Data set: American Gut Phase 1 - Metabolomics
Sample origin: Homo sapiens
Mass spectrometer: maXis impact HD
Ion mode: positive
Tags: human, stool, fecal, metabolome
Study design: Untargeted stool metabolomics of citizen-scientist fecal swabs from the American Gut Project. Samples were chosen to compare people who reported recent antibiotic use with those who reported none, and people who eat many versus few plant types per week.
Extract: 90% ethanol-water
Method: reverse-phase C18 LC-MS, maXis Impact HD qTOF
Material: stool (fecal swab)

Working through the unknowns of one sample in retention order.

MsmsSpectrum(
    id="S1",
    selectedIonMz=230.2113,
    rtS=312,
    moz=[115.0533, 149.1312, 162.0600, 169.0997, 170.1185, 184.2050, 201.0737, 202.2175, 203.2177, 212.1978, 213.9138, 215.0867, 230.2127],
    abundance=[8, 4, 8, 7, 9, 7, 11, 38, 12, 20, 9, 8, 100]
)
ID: Ion formula C13H28NO2+; adduct and structure open. This scan alone may not settle the call.

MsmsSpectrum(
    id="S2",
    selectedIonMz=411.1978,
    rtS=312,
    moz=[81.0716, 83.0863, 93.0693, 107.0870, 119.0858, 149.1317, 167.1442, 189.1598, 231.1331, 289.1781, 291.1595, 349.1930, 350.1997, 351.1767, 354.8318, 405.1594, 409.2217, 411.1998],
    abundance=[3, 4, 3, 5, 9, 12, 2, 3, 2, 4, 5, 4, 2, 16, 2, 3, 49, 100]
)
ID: C19H32NaO8+; most likely C19H32O8 as [M+Na]+. No structure assigned.

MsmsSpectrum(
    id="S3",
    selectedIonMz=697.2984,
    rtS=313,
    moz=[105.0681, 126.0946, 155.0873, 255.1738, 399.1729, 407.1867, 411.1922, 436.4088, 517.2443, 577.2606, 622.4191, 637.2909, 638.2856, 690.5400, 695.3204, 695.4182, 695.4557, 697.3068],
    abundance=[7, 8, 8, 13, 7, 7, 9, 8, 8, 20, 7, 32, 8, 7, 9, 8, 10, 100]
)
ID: Unknown.

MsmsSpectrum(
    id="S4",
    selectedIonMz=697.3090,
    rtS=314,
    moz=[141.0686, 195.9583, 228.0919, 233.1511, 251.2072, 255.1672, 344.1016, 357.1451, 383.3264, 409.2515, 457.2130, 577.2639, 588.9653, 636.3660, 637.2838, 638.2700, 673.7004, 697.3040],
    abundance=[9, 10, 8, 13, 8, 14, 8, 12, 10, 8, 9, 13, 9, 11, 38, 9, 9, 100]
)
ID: Best ion formula, uncertain: C32H50NaO15+. This scan alone may not settle the call.

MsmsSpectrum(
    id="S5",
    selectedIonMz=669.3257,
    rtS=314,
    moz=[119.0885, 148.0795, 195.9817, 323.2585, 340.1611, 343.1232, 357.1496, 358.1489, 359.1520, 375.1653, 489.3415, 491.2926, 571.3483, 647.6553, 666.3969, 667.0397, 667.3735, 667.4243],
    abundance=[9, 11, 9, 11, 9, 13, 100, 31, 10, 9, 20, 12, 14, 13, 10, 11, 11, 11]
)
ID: Mass differences fit H3PO4 to 571.3483.

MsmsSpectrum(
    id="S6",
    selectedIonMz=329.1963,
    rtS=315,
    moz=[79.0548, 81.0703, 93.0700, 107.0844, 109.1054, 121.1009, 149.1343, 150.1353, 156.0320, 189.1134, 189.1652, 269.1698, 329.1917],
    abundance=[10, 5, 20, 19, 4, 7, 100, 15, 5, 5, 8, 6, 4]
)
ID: Ion formula C17H29O6+; adduct and structure open. This scan alone may not settle the call. Much of the strong signal is not assigned to this ion.

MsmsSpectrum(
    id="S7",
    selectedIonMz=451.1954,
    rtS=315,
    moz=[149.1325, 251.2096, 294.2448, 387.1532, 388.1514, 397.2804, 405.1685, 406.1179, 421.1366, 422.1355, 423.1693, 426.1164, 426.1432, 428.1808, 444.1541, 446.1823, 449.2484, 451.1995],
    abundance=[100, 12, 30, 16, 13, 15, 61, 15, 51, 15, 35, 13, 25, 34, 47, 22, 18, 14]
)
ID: Best ion formula, uncertain: C24H32FO5S+. Much of the strong signal is not assigned to this ion.

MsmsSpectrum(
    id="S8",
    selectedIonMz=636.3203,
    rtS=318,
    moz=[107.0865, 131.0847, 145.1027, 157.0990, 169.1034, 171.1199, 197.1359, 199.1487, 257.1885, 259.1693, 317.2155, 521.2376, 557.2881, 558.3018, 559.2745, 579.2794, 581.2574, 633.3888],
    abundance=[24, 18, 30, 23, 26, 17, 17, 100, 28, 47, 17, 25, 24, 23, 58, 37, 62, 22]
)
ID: Best ion formula, uncertain: C29H50NO14+. This ion alone may not settle the call.

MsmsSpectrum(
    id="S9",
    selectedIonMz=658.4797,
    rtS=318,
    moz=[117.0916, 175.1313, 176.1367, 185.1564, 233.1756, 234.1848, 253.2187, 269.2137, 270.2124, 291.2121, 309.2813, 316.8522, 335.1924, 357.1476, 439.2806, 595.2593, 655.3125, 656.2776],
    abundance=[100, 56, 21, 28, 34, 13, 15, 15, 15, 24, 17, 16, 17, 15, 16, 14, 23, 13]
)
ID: Low-mass fragments fit 117.0916 C6H13O2+.

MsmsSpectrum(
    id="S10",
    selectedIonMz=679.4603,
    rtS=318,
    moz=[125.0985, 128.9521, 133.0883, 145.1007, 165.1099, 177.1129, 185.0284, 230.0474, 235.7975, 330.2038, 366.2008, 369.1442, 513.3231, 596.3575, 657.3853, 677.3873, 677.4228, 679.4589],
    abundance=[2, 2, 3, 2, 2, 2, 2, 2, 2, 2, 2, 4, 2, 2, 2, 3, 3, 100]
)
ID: Best ion formula, uncertain: C33H68NaO12+. This ion alone may not settle the call.

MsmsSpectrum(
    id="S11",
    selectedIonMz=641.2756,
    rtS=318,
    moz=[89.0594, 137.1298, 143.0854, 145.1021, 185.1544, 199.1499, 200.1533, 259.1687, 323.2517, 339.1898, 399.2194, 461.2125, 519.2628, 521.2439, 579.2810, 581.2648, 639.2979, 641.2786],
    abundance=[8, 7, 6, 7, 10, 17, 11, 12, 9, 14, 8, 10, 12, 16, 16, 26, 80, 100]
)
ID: Best ion formula, uncertain: C29H46NaO14+. This scan alone may not settle the call.

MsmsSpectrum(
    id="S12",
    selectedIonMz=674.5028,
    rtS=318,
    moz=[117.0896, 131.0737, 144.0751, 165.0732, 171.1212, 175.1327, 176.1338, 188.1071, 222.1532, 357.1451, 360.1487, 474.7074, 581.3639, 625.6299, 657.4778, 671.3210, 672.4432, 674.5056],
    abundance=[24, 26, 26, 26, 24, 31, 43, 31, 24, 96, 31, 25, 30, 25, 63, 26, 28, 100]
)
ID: Best ion formula, uncertain: C33H72NO12+. This scan alone may not settle the call.

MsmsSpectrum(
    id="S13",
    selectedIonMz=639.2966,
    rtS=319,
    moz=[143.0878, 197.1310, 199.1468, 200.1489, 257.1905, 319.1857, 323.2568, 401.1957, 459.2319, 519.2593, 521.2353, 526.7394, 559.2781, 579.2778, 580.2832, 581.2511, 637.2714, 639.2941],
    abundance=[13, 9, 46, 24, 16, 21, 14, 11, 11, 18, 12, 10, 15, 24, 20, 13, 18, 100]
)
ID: Mass differences fit C2H4O2 to 579.2778, C6H12O6 to 459.2319.

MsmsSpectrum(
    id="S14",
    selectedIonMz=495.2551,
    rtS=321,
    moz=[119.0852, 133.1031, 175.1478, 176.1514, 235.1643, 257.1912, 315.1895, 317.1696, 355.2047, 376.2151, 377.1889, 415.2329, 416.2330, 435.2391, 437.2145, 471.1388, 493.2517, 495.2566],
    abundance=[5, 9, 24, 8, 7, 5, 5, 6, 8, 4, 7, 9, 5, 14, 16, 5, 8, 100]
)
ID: Best ion formula, uncertain: C24H40NaO9+. This scan alone may not settle the call.

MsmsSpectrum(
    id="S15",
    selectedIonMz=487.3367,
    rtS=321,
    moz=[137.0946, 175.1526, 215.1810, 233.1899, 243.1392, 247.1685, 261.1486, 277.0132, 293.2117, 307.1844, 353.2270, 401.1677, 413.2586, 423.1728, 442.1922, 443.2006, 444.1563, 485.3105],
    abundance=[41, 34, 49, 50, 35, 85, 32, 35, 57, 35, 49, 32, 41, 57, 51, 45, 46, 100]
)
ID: Unassigned.

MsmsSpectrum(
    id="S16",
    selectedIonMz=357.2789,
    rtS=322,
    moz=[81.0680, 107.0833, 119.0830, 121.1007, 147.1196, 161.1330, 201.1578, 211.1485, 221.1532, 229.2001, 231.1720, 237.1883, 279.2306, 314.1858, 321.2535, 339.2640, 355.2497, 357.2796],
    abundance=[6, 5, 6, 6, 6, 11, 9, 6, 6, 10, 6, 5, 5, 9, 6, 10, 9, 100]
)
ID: Ion formula C24H37O2+; adduct and structure open.

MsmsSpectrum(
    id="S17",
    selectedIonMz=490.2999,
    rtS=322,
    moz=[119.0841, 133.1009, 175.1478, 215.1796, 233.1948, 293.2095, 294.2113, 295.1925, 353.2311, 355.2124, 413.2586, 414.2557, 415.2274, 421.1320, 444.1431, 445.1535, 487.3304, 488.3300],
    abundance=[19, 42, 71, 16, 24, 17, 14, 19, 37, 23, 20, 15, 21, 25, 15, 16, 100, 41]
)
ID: Best ion formula, uncertain: C24H44NO9+. This scan alone may not settle the call.

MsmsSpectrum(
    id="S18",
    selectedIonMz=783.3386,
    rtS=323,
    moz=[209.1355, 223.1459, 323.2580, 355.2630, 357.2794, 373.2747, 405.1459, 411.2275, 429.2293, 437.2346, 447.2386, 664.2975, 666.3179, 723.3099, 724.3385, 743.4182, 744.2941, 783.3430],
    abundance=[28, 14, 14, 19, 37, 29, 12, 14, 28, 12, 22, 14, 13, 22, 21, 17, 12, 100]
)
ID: Best ion formula, uncertain: C36H56NaO17+. This scan alone may not settle the call.
Peak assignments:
- m/z 323.2580 C20H35O3+
- m/z 357.2794 C24H37O2+
- m/z 373.2747 C24H37O3+
- m/z 429.2293 C25H33O6+
- m/z 437.2346 C18H38NaO10+
- m/z 447.2386 C25H35O7+
- m/z 664.2975 C30H48O16+•
- m/z 783.3430 precursor

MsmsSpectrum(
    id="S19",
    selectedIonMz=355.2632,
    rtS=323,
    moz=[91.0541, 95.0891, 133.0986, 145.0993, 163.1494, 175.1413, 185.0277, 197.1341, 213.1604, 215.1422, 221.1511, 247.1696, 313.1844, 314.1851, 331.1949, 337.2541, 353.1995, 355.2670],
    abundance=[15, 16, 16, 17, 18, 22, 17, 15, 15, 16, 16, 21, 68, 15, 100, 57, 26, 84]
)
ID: Mass differences fit H2O to 337.2541. Low-mass fragments fit 91.0541 C7H7+.

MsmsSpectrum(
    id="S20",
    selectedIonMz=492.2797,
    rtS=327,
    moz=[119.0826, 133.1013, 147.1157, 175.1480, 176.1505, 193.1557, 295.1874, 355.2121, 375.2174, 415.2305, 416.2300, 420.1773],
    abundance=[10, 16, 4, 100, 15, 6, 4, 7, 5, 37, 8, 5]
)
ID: C23H42NO10+; most likely C23H38O10 as [M+NH4]+. No structure assigned. Class: Carboxylic acids and derivatives.
Peak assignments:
- m/z 175.1480 C13H19+
- m/z 355.2121 C19H31O6+ (C4H11NO4 lost)
- m/z 375.2174 C22H31O5+ (CH11NO5 lost)
- m/z 415.2305 C21H35O8+ (C2H7NO2 lost)
- m/z 416.2300 C20H34NO8+ (C3H8O2 lost)
Ranked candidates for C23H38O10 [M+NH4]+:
- 9% (4,6,7,9-tetraacetyloxy-5-propyldecan-2-yl) acetate, CCCC(C(CC(C)OC(C)=O)OC(C)=O)C(OC(C)=O)C(CC(C)OC(C)=O)OC(C)=O
- 5% CCCC(CC(CC(CC(CC(C)OC(C)=O)OC(C)=O)OC(C)=O)OC(C)=O)OC(C)=O (in silico)
- 86% none of these

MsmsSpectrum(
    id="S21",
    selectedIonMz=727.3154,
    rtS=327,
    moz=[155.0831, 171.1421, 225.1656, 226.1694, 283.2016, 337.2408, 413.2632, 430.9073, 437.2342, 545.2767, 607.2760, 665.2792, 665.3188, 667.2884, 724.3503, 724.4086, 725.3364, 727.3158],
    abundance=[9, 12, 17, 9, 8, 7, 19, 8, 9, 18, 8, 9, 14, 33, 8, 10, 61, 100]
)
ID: Best ion formula, uncertain: C33H52NaO16+. This scan alone may not settle the call.

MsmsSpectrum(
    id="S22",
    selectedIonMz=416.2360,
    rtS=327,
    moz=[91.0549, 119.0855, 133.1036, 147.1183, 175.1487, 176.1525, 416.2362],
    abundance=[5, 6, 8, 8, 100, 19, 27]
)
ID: C23H34N3O2S+; most likely C23H33N3O2S as [M+H]+. No structure assigned.
Peak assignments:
- m/z 91.0549 C7H7+
- m/z 119.0855 C9H11+
- m/z 175.1487 C13H19+
- m/z 416.2362 precursor
Ranked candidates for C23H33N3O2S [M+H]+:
- 53% Cc1cc(C(C)(C)C)cc(C)c1CN1CCN(c2ccc(S(N)(=O)=O)cc2)CC1
- 47% none of these

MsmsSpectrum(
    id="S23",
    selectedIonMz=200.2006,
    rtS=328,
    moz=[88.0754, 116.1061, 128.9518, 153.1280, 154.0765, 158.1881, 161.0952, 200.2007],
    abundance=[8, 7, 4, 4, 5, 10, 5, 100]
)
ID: C12H26NO+; most likely C12H25NO as [M+H]+. No structure assigned.

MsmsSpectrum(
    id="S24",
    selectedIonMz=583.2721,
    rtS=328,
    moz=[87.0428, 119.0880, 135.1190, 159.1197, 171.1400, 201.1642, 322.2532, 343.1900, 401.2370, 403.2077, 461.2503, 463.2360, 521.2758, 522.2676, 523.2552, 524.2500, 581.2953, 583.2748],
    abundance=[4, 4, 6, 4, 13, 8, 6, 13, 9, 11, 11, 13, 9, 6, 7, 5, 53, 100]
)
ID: Best ion formula, uncertain: C27H44NaO12+. This scan alone may not settle the call.

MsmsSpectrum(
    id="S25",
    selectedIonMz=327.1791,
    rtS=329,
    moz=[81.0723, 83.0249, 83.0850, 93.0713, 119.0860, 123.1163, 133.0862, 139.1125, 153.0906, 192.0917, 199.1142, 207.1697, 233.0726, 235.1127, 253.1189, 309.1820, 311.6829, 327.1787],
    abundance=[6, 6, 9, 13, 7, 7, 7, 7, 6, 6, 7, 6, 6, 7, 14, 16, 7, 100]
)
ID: Low-mass fragments fit 139.1125 C9H15O+, 123.1163 C9H15+, 119.0860 C9H11+, 83.0850 C6H11+, 83.0249 C3H3N2O+.
